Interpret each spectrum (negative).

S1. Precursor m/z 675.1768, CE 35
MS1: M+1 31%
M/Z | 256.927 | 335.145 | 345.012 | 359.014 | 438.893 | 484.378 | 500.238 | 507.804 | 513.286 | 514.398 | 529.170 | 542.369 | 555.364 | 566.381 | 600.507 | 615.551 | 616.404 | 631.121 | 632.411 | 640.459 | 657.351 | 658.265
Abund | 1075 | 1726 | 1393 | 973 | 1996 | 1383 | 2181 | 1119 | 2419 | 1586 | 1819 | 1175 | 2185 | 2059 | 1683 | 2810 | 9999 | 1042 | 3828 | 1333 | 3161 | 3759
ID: Ion formula probably C28H35O19-. Some main peaks are unassigned, so the spectrum may be mixed. RT 45.0 min.

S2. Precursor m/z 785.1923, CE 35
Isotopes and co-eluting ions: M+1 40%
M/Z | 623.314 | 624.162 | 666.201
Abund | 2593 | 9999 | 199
ion | - | C35H28O11-• | -
ID: Ion formula probably C37H37O19-. RT 45.0 min.
Ranked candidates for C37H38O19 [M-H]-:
- COc1cc(-c2cc(=O)c3c(O)cc(OC4OC(CO)C(O)C(O)C4OC4OC(CO)C(O)C(O)C4OC(=O)C=Cc4ccc(O)c(O)c4)cc3o2)ccc1O: 18%
- Cc1cc(-c2oc3cc(O)cc(O)c3c(=O)c2OC2OC(C)C(O)C(O)C2OC2OC(COC(=O)C=Cc3ccc(O)c(O)c3)C(O)C(O)C2O)cc(O)c1O: 4%
- COc1cc(C=CC(=O)OC2C(Oc3c(-c4ccc(O)cc4)oc4cc(O)cc(O)c4c3=O)OC(CO)C(O)C2OC2OC(CO)C(O)C(O)C2O)ccc1O: 3%
- not listed: 75%

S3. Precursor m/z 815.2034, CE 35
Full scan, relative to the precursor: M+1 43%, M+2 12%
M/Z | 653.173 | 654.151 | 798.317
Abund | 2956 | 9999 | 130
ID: Ion formula probably C38H39O20-. A better scan would help confirm this. Some main peaks are unassigned, so the spectrum may be mixed. RT 45.0 min.

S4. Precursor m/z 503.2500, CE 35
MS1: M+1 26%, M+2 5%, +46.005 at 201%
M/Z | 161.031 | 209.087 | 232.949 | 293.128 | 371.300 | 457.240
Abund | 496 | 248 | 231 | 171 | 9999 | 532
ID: Ion formula probably C24H39O11-. Another ion of the same compound would help confirm this. Some main peaks are unassigned, so the spectrum may be mixed. RT 45.1 min.

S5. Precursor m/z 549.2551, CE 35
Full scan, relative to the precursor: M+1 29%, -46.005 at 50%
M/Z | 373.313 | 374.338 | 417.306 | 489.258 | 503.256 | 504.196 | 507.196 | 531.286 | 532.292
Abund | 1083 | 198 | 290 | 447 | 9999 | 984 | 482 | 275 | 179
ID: Ion formula probably C25H41O13-. RT 45.1 min.

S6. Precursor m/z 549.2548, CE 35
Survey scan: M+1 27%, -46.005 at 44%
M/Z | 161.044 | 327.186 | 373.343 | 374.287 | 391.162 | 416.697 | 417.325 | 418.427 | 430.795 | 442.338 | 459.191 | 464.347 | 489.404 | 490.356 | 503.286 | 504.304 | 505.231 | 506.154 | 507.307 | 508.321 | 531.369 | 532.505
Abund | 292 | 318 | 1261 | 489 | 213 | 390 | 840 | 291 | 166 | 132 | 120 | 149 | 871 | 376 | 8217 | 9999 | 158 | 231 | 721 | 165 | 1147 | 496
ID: Ion formula probably C25H41O13-. A better scan would help confirm this. Some main peaks are unassigned, so the spectrum may be mixed. RT 45.2 min.

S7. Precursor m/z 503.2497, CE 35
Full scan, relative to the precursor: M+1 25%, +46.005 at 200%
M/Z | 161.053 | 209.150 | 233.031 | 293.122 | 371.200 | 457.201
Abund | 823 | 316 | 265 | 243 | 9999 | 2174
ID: Ion formula probably C24H39O11-. Another ion of the same compound would help confirm this. Some main peaks are unassigned, so the spectrum may be mixed. RT 45.2 min.

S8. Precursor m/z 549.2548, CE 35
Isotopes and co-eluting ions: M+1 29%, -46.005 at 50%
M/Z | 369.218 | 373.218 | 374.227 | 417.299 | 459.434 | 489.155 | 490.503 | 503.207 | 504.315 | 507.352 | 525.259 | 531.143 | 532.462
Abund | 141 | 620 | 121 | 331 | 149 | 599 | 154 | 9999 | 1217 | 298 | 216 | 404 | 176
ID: Ion formula probably C25H41O13-. A better scan would help confirm this. Some main peaks are unassigned, so the spectrum may be mixed. RT 45.2 min.

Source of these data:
Listed for the study as a whole: Petroselinum crispum, blank sample
Instrument: LTQ-FT (Thermo Fisher Scientific)
Sample: tissue: shoot; organism: Petroselinum crispum; treatment: greenhouse grown; cultivar: Paramount
Data set: LC-MS analysis of parsley
